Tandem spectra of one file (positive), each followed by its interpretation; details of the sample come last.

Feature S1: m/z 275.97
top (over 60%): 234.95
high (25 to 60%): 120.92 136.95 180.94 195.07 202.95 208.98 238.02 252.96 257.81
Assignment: Likely inorganic or metal-containing ion. Confidence 0.65. tR 160 s.

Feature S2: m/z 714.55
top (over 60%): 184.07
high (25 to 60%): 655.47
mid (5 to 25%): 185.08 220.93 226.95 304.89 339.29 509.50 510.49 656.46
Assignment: Best ion formula, uncertain: C38H78NNaO7P+. This ion alone may not settle the call. Confidence 0.57. tR 795 s.

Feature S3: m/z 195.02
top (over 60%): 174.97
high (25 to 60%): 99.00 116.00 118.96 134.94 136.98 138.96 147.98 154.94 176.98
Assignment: Likely inorganic or metal-containing ion. Confidence 0.65. tR 116 s.

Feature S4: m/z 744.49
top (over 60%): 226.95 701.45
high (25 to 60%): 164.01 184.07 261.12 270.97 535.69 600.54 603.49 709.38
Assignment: Best ion formula, uncertain: C41H72NNaO7P+. tR 770 s.

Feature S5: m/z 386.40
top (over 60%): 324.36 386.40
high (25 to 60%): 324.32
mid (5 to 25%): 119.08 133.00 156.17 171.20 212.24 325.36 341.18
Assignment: Best ion formula, uncertain: C24H52NO2+. tR 405 s.

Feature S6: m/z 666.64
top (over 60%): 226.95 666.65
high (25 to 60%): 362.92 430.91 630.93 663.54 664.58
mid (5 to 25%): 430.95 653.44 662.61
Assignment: Likely inorganic or metal-containing ion. Confidence 0.65. tR 741 s.

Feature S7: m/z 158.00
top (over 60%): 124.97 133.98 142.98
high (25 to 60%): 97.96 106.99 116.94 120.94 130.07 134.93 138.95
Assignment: Likely inorganic or metal-containing ion. Confidence 0.65. tR 221 s.

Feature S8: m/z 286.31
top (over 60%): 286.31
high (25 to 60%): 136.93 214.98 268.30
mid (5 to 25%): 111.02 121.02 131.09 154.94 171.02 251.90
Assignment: Best ion formula, uncertain: C18H40NO+. tR 375 s.

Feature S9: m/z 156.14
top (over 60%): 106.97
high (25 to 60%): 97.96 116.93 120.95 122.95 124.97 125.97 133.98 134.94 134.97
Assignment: Best ion formula, uncertain: C9H18NO+. tR 216 s.

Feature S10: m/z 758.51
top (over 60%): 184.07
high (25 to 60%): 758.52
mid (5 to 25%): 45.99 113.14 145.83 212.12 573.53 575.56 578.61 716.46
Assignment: A weak lead: PC 36:7, C44H74NO8P, [M+H-H2O]+. tR 419 s.

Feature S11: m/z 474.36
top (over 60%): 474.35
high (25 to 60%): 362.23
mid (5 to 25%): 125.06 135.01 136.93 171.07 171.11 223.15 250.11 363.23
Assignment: Best ion formula, uncertain: C29H48NO4+. A better scan would help confirm this. tR 541 s.

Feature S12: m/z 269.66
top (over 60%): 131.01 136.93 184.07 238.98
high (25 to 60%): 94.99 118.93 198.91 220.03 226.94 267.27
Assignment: Likely inorganic or metal-containing ion. Confidence 0.65. tR 381 s.

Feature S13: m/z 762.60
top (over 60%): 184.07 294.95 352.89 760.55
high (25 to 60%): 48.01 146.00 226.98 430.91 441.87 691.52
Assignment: A weak lead: PC 34:0, C42H84NO8P, [M+H]+. tR 697 s.

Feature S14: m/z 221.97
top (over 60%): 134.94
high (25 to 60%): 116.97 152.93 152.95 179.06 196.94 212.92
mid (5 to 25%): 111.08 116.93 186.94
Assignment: Likely inorganic or metal-containing ion. Confidence 0.65. tR 97 s.

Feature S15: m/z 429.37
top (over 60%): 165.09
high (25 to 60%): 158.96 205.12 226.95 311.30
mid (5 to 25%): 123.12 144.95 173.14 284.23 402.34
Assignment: Best ion formula, uncertain: C29H49O2+. tR 595 s.

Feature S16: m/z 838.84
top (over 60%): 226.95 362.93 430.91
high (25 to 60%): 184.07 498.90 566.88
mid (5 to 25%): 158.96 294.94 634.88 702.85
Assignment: Likely salt cluster ion: C12H8O20F6Na11+. Confidence 0.92. tR 792 s.

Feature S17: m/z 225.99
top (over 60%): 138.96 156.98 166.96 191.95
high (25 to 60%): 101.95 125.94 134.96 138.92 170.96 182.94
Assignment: Likely inorganic or metal-containing ion. Confidence 0.65. tR 79 s.

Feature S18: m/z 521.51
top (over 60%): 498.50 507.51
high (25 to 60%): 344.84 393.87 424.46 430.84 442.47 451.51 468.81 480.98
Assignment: Likely inorganic or metal-containing ion. Confidence 0.65. tR 99 s.

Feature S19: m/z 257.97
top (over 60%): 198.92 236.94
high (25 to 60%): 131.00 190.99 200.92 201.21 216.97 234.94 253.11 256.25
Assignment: Likely inorganic or metal-containing ion. Confidence 0.65. tR 244 s.

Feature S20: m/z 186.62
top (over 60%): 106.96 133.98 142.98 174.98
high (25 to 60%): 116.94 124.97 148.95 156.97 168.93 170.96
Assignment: Likely inorganic or metal-containing ion. Confidence 0.65. tR 71 s.

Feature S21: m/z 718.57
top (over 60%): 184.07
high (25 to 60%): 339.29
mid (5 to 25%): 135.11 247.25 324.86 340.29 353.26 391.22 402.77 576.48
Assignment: Likely the lipid PC O-32:1 (C40H80NO7P, [M+H]+). Confidence 0.75. tR 457 s.

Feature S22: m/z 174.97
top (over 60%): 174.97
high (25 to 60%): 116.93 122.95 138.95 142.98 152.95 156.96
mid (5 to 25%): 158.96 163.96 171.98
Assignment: Likely inorganic or metal-containing ion. Confidence 0.65. tR 269 s.

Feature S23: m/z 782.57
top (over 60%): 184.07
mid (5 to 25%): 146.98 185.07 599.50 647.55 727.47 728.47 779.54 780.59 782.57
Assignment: A weak lead: PC 36:4, C44H80NO8P, [M+H]+. Confidence 0.69. tR 603 s.

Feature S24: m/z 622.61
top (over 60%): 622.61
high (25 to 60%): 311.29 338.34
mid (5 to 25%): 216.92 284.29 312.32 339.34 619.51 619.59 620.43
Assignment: Best ion formula, uncertain: C40H80NO3+. Confidence 0.58. tR 678 s.

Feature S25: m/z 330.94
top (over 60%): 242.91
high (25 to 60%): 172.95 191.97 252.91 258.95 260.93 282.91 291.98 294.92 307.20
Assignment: Likely inorganic or metal-containing ion. Confidence 0.65. tR 840 s.

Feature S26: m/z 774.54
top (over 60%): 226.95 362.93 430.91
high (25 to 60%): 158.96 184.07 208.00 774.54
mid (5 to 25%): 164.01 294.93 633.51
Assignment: Best ion formula, uncertain: C45H77NO7P+. tR 788 s.

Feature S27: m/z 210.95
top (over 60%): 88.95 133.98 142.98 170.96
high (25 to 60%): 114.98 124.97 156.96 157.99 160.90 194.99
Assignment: Likely inorganic or metal-containing ion. Confidence 0.65. tR 196 s.

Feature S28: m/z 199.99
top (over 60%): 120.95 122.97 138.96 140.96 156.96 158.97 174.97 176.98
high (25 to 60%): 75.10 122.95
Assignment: Likely inorganic or metal-containing ion. Confidence 0.65. tR 259 s.

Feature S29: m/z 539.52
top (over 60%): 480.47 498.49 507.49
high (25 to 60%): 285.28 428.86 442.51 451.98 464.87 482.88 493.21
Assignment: Likely inorganic or metal-containing ion. Confidence 0.65. tR 164 s.

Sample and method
Species named by the depositors: Bryozoan and Tunicates
Instrument: maXis
Study design: Extracts of bryozoan and tunicate invertebrates from a reef were profiled by UPLC-MS/MS for molecular networking.
Preparation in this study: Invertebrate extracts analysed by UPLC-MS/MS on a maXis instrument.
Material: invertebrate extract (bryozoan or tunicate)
Method: UPLC-MS/MS, maXis
Dataset: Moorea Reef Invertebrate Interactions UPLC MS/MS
